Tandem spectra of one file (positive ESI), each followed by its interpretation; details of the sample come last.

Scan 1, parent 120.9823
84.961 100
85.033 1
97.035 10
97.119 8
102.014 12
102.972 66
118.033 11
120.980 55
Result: Likely inorganic or metal-containing ion. A better scan would help confirm this. It comes off at 2.5 min.

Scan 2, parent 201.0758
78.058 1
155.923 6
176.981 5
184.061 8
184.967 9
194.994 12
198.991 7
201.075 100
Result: Likely inorganic or metal-containing ion. A better scan would help confirm this. It comes off at 2.5 min.

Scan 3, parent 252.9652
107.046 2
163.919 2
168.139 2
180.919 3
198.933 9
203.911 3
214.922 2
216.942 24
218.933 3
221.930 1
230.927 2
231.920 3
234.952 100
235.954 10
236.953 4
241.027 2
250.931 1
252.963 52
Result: Likely inorganic or metal-containing ion. It comes off at 2.5 min.

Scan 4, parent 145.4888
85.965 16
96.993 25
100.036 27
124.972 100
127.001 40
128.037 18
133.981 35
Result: Likely inorganic or metal-containing ion. A better scan would help confirm this. It comes off at 2.6 min.

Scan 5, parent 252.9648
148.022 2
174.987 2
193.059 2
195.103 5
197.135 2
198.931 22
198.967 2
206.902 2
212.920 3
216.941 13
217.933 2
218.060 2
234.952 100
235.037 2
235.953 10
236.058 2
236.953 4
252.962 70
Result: Likely inorganic or metal-containing ion. It comes off at 2.6 min.

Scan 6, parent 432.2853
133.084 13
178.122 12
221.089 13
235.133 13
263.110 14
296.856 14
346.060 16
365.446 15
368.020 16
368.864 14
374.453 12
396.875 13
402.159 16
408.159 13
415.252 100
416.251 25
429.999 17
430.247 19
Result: Tentative composition C18H42NO10+. A better scan would help confirm this. Some main peaks are unassigned, so the spectrum may be mixed. It comes off at 2.6 min.

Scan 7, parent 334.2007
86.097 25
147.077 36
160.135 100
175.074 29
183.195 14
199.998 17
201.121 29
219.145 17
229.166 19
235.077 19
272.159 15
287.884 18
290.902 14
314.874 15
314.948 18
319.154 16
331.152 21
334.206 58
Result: Fragments with one fitting formula: 160.135 C8H18NO2+, 86.097 C5H12N+. Possible markers: 86.097 (leucine or isoleucine immonium). It comes off at 2.6 min.

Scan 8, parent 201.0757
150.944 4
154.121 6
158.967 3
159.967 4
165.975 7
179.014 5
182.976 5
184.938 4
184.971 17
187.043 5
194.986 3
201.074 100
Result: Likely inorganic or metal-containing ion. A better scan would help confirm this. It comes off at 2.6 min.

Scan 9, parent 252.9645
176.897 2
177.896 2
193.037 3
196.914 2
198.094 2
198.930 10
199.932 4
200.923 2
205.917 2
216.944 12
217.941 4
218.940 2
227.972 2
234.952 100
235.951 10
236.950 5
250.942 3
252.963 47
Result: Likely inorganic or metal-containing ion. It comes off at 2.7 min.

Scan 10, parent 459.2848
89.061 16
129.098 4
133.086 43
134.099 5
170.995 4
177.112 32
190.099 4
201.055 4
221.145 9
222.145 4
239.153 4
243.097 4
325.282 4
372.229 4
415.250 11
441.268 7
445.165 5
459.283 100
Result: Likely decaethylene glycol, OCCOCCOCCOCCOCCOCCOCCOCCOCCOCCO (C20H42O11, [M+H]+). Class: Organooxygen compounds. It comes off at 2.7 min.
Structure candidates for C20H42O11 [M+H]+, most likely first: decaethylene glycol, OCCOCCOCCOCCOCCOCCOCCOCCOCCOCCO, p=80%; not listed, p=20%
Peak assignments: 89.061 C4H9O2+ (piece *CCOCCO); 133.086 C6H13O3+ (piece *CCOCCOCCO); 177.112 C8H17O4+ (piece *CCOCCOCCOCCO); 201.055 C12H9O3+; 415.250 C18H39O10+ (loss of C2H4O); 441.268 C20H41O10+ (loss of H2O); 459.283 C20H43O11+ precursor

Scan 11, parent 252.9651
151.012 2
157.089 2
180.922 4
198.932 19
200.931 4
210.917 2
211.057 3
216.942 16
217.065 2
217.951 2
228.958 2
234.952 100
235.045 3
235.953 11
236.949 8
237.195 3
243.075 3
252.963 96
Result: Likely inorganic or metal-containing ion. It comes off at 2.7 min.

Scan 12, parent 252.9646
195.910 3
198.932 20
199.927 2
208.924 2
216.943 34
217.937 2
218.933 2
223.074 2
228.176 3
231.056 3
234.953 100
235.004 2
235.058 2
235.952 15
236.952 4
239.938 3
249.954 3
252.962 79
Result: Likely inorganic or metal-containing ion. It comes off at 2.7 min.

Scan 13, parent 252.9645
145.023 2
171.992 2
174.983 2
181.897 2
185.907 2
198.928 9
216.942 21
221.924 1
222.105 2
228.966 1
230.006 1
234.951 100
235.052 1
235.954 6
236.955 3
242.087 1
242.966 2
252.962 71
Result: Likely inorganic or metal-containing ion. It comes off at 2.8 min.

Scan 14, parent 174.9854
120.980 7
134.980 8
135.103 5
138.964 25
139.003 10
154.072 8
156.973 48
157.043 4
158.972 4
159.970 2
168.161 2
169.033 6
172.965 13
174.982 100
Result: Likely inorganic or metal-containing ion. A better scan would help confirm this. It comes off at 2.8 min.

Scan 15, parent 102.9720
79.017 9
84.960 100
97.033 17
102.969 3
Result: Likely inorganic or metal-containing ion. A better scan would help confirm this. It comes off at 2.8 min.

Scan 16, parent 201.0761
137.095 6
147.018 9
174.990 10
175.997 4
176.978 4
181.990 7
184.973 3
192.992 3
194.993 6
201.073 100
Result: Likely inorganic or metal-containing ion. A better scan would help confirm this. It comes off at 2.9 min.

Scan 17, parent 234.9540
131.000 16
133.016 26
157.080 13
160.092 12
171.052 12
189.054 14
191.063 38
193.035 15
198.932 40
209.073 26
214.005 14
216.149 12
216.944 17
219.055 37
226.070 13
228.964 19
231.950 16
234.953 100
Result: Losses from the precursor: H2O to 216.944, 2 H2O to 198.932. It comes off at 3.0 min.

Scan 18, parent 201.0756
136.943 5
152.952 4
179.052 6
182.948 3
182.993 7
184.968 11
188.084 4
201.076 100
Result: Likely inorganic or metal-containing ion. A better scan would help confirm this. It comes off at 3.0 min.

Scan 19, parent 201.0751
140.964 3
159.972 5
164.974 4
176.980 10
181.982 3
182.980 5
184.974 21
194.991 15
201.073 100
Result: Likely inorganic or metal-containing ion. It comes off at 3.0 min.

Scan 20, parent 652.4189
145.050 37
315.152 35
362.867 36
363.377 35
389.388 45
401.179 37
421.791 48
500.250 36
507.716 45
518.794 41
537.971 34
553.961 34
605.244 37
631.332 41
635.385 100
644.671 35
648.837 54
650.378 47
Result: Tentative composition C28H62NO15+. A better scan would help confirm this. It comes off at 3.0 min.

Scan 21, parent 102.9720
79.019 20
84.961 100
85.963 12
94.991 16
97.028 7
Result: Likely inorganic or metal-containing ion. A better scan would help confirm this. It comes off at 3.2 min.

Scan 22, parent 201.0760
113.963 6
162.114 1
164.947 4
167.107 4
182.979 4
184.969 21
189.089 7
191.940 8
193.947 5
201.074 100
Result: Likely inorganic or metal-containing ion. A better scan would help confirm this. It comes off at 3.2 min.

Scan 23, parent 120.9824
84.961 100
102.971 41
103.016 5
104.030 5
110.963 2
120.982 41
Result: Likely inorganic or metal-containing ion. A better scan would help confirm this. It comes off at 3.2 min.

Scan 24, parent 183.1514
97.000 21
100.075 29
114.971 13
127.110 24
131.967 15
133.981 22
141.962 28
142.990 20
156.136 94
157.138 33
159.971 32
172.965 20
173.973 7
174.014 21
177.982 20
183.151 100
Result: Tentative composition C10H19N2O+. A better scan would help confirm this. Some main peaks are unassigned, so the spectrum may be mixed. It comes off at 3.3 min.

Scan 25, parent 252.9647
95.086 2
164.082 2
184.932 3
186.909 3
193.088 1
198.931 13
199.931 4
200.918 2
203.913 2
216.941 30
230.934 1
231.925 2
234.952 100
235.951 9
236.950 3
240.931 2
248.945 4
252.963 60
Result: Likely inorganic or metal-containing ion. It comes off at 3.3 min.

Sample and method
Organism: Homo sapiens
Instrument: maXis
Material: facial skin swab
Method: C18 reverse phase, ESI positive, maXis
Extract: ethanol-water 1:1
Clinical group: healthy
Data set: Shiseido skin samples
Tags: skin, beauty products
